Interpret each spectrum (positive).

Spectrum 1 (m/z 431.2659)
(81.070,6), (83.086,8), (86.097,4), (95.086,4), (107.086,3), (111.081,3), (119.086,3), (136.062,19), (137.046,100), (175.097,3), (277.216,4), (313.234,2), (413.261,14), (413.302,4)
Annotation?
Ion formula probably C23H35N4O4+. This ion alone may not settle the call. Estimated probability 0.74. Eluted at 10.6 min.
Fragment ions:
- m/z 277.216 C18H29O2+ loss of C5H6N4O2
- m/z 137.046 C5H5N4O+
- m/z 86.097 C5H12N+
- m/z 83.086 C6H11+
- m/z 81.070 C6H9+

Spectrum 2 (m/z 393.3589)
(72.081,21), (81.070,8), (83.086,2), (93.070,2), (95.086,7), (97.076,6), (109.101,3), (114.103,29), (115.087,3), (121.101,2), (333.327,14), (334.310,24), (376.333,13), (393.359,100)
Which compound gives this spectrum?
C23H45N4O+; most likely C23H44N4O as [M+H]+. No structure assigned. Estimated probability 0.89. Eluted at 10.3 min.
Fragment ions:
- m/z 393.359 C23H45N4O+ precursor
- m/z 376.333 C23H42N3O+ loss of NH3
- m/z 334.310 C22H40NO+ loss of CH5N3
- m/z 333.327 C22H41N2+ loss of CH4N2O
- m/z 121.101 C9H13+
- m/z 115.087 C5H11N2O+
- m/z 114.103 C5H12N3+
- m/z 109.101 C8H13+
- m/z 97.076 C5H9N2+
- m/z 95.086 C7H11+
- m/z 93.070 C7H9+
- m/z 83.086 C6H11+
- m/z 81.070 C6H9+
- m/z 72.081 C4H10N+

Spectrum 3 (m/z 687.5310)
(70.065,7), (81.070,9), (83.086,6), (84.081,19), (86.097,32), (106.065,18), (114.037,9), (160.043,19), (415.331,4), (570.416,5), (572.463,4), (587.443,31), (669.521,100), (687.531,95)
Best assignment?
Ion formula probably C41H71N2O6+. Estimated probability 0.80. Eluted at 10.2 min.
Fragment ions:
- m/z 687.531 C41H71N2O6+ precursor
- m/z 669.521 C41H69N2O5+ loss of H2O
- m/z 587.443 C35H59N2O5+ loss of C6H12O
- m/z 570.416 C35H56NO5+ loss of C6H15NO
- m/z 415.331 C26H43N2O2+
- m/z 106.065 C7H8N+
- m/z 86.097 C5H12N+
- m/z 84.081 C5H10N+
- m/z 83.086 C6H11+
- m/z 81.070 C6H9+
- m/z 70.065 C4H8N+

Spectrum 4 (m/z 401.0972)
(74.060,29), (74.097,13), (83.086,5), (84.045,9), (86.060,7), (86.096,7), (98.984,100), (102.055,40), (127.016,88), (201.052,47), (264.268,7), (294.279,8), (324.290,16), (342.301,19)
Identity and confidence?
Ion formula probably C10H27O12P2+. A better scan would help confirm this. Estimated probability 0.79. Eluted at 9.9 min.
Fragment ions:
- m/z 201.052 C5H14O6P+
- m/z 127.016 C2H8O4P+
- m/z 98.984 H4O4P+
- m/z 83.086 C6H11+
Chance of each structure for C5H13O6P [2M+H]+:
- 2,3-dihydroxypropyl ethyl hydrogen phosphate, CCOP(=O)(O)OCC(O)CO: 26%
- 1,3-dihydroxypropan-2-yl ethyl hydrogen phosphate, CCOP(=O)(O)OC(CO)CO: 14%
- not listed: 60%

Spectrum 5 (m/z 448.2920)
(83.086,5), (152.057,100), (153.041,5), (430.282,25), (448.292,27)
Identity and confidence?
C23H38N5O4+; most likely C23H37N5O4 as [M+H]+. No structure assigned. Estimated probability 0.80. Eluted at 10.6 min.
Fragment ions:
- m/z 448.292 C23H38N5O4+ precursor
- m/z 430.282 C23H36N5O3+ loss of H2O
- m/z 153.041 C5H5N4O2+
- m/z 152.057 C5H6N5O+
- m/z 83.086 C6H11+
Chance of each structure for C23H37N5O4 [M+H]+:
- O=C(O)CCCCCCCCCCCCCCCCC(=O)Nc1nc2[nH]cnc2c(=O)[nH]1 (in silico): 18%
- not listed: 82%

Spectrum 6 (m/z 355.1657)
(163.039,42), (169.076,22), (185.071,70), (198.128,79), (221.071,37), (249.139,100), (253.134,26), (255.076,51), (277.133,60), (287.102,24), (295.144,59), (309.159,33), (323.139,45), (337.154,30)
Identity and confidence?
Reads as calcium adduct ion (CaC11H29N3O7+). Estimated probability 0.64. Eluted at 10.6 min.

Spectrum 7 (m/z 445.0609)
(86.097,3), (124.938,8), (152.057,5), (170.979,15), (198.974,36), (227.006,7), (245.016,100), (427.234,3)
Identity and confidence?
Ranked ion formulas (unconfirmed): C12H22N4O8PS2+ (score 0.10, explains 83%). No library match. Eluted at 10.0 min.

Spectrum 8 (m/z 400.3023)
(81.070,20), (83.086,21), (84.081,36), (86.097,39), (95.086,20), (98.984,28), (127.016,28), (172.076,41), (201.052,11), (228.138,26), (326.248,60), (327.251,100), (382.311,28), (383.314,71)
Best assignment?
Small ions: 95.086 C7H11+, 86.097 C5H12N+, 84.081 C5H10N+, 83.086 C6H11+, 81.070 C6H9+. No formula scored well. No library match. Eluted at 10.4 min.

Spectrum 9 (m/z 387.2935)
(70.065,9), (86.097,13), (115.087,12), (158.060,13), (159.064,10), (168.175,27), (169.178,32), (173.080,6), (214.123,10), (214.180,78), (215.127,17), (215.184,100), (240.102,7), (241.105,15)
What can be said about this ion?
Small ions: 168.175 C11H22N+, 115.087 C5H11N2O+, 86.097 C5H12N+, 70.065 C4H8N+. No formula scored well. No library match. Eluted at 9.8 min.

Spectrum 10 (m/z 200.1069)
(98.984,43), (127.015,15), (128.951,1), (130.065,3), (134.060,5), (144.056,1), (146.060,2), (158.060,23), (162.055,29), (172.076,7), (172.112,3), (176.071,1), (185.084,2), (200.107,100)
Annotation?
The ion is C13H14NO+. Eluted at 10.4 min.

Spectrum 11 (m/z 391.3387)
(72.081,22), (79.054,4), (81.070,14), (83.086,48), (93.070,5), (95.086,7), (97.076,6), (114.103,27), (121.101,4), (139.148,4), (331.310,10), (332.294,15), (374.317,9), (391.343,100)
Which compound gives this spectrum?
Small ions: 139.148 C10H19+, 121.101 C9H13+, 114.103 C5H12N3+, 97.076 C5H9N2+, 95.086 C7H11+, 93.070 C7H9+, 83.086 C6H11+, 81.070 C6H9+, 79.054 C6H7+, 72.081 C4H10N+. No formula scored well. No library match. Eluted at 10.0 min.

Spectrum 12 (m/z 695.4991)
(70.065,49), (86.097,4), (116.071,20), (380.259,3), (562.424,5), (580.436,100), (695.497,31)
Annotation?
Small ions: 116.071 C5H10NO2+, 70.065 C4H8N+. No formula scored well. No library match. Eluted at 10.2 min.

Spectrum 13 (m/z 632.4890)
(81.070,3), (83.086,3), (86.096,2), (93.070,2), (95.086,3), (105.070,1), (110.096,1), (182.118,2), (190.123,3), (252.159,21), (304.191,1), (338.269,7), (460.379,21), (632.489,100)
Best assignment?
Ion formula probably C38H66NO6+. Estimated probability 0.80. Eluted at 10.4 min.
Fragment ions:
- m/z 632.489 C38H66NO6+ precursor
- m/z 460.379 C29H50NO3+ loss of C9H16O3
- m/z 338.269 C20H36NO3+
- m/z 304.191 C18H26NO3+
- m/z 252.159 C14H22NO3+
- m/z 190.123 C12H16NO+
- m/z 182.118 C10H16NO2+
- m/z 110.096 C7H12N+
- m/z 105.070 C8H9+
- m/z 95.086 C7H11+
- m/z 93.070 C7H9+
- m/z 86.096 C5H12N+
- m/z 83.086 C6H11+
- m/z 81.070 C6H9+

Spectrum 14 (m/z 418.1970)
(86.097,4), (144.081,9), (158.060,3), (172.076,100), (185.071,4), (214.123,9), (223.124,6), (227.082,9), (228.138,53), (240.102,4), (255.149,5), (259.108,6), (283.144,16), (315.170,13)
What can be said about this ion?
C21H28N3O6+; most likely C21H27N3O6 as [M+H]+. No structure assigned. Estimated probability 0.77. Eluted at 9.9 min.
Fragment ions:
- m/z 315.170 C18H23N2O3+ loss of C3H5NO3
- m/z 283.144 C17H19N2O2+ loss of C4H9NO4
- m/z 259.108 C14H15N2O3+ loss of C7H13NO3
- m/z 255.149 C16H19N2O+ loss of C5H9NO5
- m/z 240.102 C15H14NO2+ loss of C6H14N2O4
- m/z 228.138 C15H18NO+ loss of C6H10N2O5
- m/z 227.082 C13H11N2O2+ loss of C8H17NO4
- m/z 223.124 C15H15N2+ loss of C6H13NO6
- m/z 214.123 C14H16NO+
- m/z 172.076 C11H10NO+
- m/z 144.081 C10H10N+

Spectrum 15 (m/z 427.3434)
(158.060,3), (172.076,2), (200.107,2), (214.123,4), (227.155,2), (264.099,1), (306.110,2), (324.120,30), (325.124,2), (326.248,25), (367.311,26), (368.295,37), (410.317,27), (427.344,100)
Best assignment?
Ion formula probably C26H43N4O+. Estimated probability 0.80. Eluted at 10.5 min.
Fragment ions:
- m/z 427.344 C26H43N4O+ precursor
- m/z 410.317 C26H40N3O+ loss of NH3
- m/z 368.295 C25H38NO+ loss of CH5N3
- m/z 367.311 C25H39N2+ loss of CH4N2O
- m/z 326.248 C22H32NO+ loss of C4H11N3
- m/z 227.155 C15H19N2+
- m/z 214.123 C14H16NO+
- m/z 200.107 C13H14NO+
- m/z 172.076 C11H10NO+
- m/z 158.060 C10H8NO+

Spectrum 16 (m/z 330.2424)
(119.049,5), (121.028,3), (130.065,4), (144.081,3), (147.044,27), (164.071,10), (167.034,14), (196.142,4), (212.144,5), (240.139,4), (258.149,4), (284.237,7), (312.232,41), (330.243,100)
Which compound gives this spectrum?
C21H32NO2+; most likely C21H31NO2 as [M+H]+. No structure assigned. Estimated probability 0.73. Eluted at 10.0 min.
Fragment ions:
- m/z 330.243 C21H32NO2+ precursor
- m/z 312.232 C21H30NO+ loss of H2O
- m/z 284.237 C20H30N+ loss of CH2O2
- m/z 258.149 C16H20NO2+ loss of C5H12
- m/z 212.144 C15H18N+ loss of C6H14O2
- m/z 164.071 C9H10NO2+ loss of C12H22
- m/z 147.044 C9H7O2+ loss of C12H25N
- m/z 144.081 C10H10N+ loss of C11H22O2
- m/z 130.065 C9H8N+
- m/z 121.028 C7H5O2+
- m/z 119.049 C8H7O+

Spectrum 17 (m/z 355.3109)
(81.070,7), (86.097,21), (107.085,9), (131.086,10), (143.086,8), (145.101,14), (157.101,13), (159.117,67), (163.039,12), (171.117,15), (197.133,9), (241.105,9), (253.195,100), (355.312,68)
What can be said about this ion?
Ion formula probably C24H39N2+. Estimated probability 0.70. Eluted at 9.9 min.
Fragment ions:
- m/z 355.312 C24H39N2+ precursor
- m/z 253.195 C19H25+ loss of C5H14N2
- m/z 197.133 C15H17+ loss of C9H22N2
- m/z 171.117 C13H15+ loss of C11H24N2
- m/z 159.117 C12H15+ loss of C12H24N2
- m/z 157.101 C12H13+ loss of C12H26N2
- m/z 145.101 C11H13+
- m/z 143.086 C11H11+
- m/z 131.086 C10H11+
- m/z 107.085 C8H11+
- m/z 86.097 C5H12N+
- m/z 81.070 C6H9+

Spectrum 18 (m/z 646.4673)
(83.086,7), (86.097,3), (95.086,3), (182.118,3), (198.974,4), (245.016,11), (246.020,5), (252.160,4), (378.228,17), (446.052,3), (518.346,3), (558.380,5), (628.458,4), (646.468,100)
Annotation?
Neutral losses: H2O to 628.458. Small ions: 95.086 C7H11+, 86.097 C5H12N+, 83.086 C6H11+. No formula scored well. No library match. Eluted at 10.2 min.

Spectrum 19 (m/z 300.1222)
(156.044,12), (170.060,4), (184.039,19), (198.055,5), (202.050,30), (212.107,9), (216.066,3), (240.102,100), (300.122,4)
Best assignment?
Ion formula probably C17H18NO4+. Estimated probability 0.76. Eluted at 10.5 min.
Fragment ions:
- m/z 300.122 C17H18NO4+ precursor
- m/z 240.102 C15H14NO2+ loss of C2H4O2
- m/z 212.107 C14H14NO+ loss of C3H4O3
- m/z 202.050 C11H8NO3+ loss of C6H10O
- m/z 198.055 C12H8NO2+ loss of C5H10O2
- m/z 184.039 C11H6NO2+ loss of C6H12O2
- m/z 170.060 C11H8NO+ loss of C6H10O3
- m/z 156.044 C10H6NO+ loss of C7H12O3

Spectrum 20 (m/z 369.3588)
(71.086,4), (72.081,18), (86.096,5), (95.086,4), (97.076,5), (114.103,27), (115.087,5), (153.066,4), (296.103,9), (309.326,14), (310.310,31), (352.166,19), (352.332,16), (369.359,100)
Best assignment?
C21H45N4O+; most likely C21H44N4O as [M+H]+. No structure assigned. Estimated probability 0.92. Eluted at 10.5 min.
Fragment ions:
- m/z 369.359 C21H45N4O+ precursor
- m/z 352.332 C21H42N3O+ loss of NH3
- m/z 310.310 C20H40NO+ loss of CH5N3
- m/z 309.326 C20H41N2+ loss of CH4N2O
- m/z 115.087 C5H11N2O+
- m/z 114.103 C5H12N3+
- m/z 97.076 C5H9N2+
- m/z 95.086 C7H11+
- m/z 86.096 C5H12N+
- m/z 72.081 C4H10N+
- m/z 71.086 C5H11+
Chance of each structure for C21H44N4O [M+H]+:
- N-[4-(diaminomethylideneamino)butyl]hexadecanamide, CCCCCCCCCCCCCCCC(=O)NCCCCN=C(N)N: 18%
- not listed: 82%

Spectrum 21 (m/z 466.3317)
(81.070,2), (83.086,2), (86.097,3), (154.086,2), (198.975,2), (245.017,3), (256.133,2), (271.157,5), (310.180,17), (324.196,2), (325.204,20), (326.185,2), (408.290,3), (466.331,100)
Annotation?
Ion formula probably C30H44NO3+. Estimated probability 0.52. Eluted at 10.5 min.
Fragment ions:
- m/z 466.331 C30H44NO3+ precursor
- m/z 408.290 C27H38NO2+ loss of C3H6O
- m/z 325.204 C21H27NO2+•
- m/z 324.196 C21H26NO2+ loss of C9H18O
- m/z 310.180 C20H24NO2+ loss of C10H20O
- m/z 271.157 C17H21NO2+•
- m/z 256.133 C16H18NO2+
- m/z 154.086 C8H12NO2+
- m/z 86.097 C5H12N+
- m/z 83.086 C6H11+
- m/z 81.070 C6H9+

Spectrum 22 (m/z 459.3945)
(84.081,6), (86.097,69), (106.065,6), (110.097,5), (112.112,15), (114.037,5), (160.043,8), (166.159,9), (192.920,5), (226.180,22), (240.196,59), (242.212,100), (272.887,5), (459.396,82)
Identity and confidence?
Ion formula probably C29H51N2O2+. Estimated probability 0.67. Eluted at 10.1 min.
Fragment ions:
- m/z 459.396 C29H51N2O2+ precursor
- m/z 242.212 C14H28NO2+
- m/z 240.196 C14H26NO2+
- m/z 226.180 C13H24NO2+
- m/z 166.159 C11H20N+
- m/z 112.112 C7H14N+
- m/z 110.097 C7H12N+
- m/z 106.065 C7H8N+
- m/z 86.097 C5H12N+
- m/z 84.081 C5H10N+
Chance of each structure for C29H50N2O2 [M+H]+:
- CC12CC(N3CCCCC3)C(O)CC1CCC1C2CCC2(C)C(O)C(N3CCCCC3)CC12: 39%
- not listed: 61%

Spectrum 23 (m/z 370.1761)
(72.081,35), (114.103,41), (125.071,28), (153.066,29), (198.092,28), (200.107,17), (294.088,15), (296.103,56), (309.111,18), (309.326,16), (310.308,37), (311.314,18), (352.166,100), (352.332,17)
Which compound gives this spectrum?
Reads as calcium adduct ion (CaC14H31N2O5Na+). Estimated probability 0.57. Eluted at 10.5 min.

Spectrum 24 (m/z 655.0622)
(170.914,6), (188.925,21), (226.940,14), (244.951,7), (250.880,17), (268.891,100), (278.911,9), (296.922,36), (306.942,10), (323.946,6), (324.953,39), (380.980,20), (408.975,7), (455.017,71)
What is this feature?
Likely inorganic or metal-containing ion. Estimated probability 0.80. Eluted at 10.1 min.

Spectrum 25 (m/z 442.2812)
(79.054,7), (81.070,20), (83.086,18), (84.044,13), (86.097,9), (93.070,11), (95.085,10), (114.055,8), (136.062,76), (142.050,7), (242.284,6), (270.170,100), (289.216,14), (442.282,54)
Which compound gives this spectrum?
Small ions: 142.050 C6H8NO3+, 136.062 C5H6N5+, 114.055 C5H8NO2+, 95.085 C7H11+, 93.070 C7H9+, 86.097 C5H12N+, 84.044 C4H6NO+, 83.086 C6H11+, 81.070 C6H9+, 79.054 C6H7+. Ranked ion formulas (unconfirmed): C24H36N5O3+ (score 0.17, explains 100%). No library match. Eluted at 10.6 min.

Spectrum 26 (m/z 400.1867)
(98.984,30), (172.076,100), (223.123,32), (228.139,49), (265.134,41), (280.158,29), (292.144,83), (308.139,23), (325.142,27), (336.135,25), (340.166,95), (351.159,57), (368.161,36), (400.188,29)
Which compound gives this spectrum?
C21H26N3O5+; most likely C21H25N3O5 as [M+H]+. No structure assigned. Estimated probability 0.74. Eluted at 9.9 min.
Fragment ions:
- m/z 400.188 C21H26N3O5+ precursor
- m/z 368.161 C20H22N3O4+ loss of CH4O
- m/z 351.159 C20H21N3O3+•
- m/z 340.166 C19H22N3O3+ loss of C2H4O2
- m/z 336.135 C19H18N3O3+ loss of C2H8O2
- m/z 325.142 C18H19N3O3+•
- m/z 308.139 C18H18N3O2+ loss of C3H8O3
- m/z 292.144 C18H18N3O+ loss of C3H8O4
- m/z 280.158 C18H20N2O+•
- m/z 265.134 C17H17N2O+ loss of C4H9NO4
- m/z 228.139 C15H18NO+ loss of C6H8N2O4
- m/z 223.123 C15H15N2+ loss of C6H11NO5
- m/z 172.076 C11H10NO+

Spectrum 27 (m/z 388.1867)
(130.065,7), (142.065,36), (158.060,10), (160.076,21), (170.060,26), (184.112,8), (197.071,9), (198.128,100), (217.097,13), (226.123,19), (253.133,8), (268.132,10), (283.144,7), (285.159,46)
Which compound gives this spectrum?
C20H26N3O5+; most likely C20H25N3O5 as [M+H]+. No structure assigned. Estimated probability 0.77. Eluted at 9.9 min.
Fragment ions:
- m/z 285.159 C17H21N2O2+ loss of C3H5NO3
- m/z 283.144 C17H19N2O2+ loss of C3H7NO3
- m/z 253.133 C16H17N2O+ loss of C4H9NO4
- m/z 226.123 C15H16NO+ loss of C5H10N2O4
- m/z 217.097 C12H13N2O2+ loss of C8H13NO3
- m/z 198.128 C14H16N+ loss of C6H10N2O5
- m/z 197.071 C12H9N2O+ loss of C8H17NO4
- m/z 184.112 C13H14N+
- m/z 170.060 C11H8NO+
- m/z 160.076 C10H10NO+
- m/z 158.060 C10H8NO+
- m/z 142.065 C10H8N+
- m/z 130.065 C9H8N+
Chance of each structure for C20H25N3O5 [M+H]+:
- CNC(=O)C(N(C(=O)CC(O)C(=O)NO)C1C#Cc2ccc1cc2)C(C)(C)C: 22%
- not listed: 78%

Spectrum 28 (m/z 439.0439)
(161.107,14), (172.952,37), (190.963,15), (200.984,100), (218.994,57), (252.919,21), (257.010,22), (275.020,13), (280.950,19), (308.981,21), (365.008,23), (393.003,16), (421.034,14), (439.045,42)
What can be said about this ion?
Neutral losses: H2O to 421.034, C2H6O to 393.003. Small ions: 161.107 C10H13N2+. No formula scored well. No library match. Eluted at 10.0 min.

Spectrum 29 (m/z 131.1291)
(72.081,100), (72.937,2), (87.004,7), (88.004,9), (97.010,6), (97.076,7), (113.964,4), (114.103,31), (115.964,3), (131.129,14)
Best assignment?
Ion formula probably C5H15N4+. The call may need more than this one scan. Estimated probability 0.80. Eluted at 9.9 min.
Fragment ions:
- m/z 131.129 C5H15N4+ precursor
- m/z 114.103 C5H12N3+ loss of NH3
- m/z 72.081 C4H10N+ loss of CH5N3
Chance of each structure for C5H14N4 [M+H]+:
- Agmatine, N=C(N)NCCCCN: 26%
- not listed: 74%

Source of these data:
Sample origin: Ampelomyces
Mass spectrometer: Q Exactive
Study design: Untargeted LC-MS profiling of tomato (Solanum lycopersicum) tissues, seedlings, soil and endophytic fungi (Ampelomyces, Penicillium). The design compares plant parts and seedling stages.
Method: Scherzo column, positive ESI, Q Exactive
Extract: methanol-water (1:1)
Material: fungal Mycelia
Time: 24 h
Title: Tomato Endophyte Positive Mode
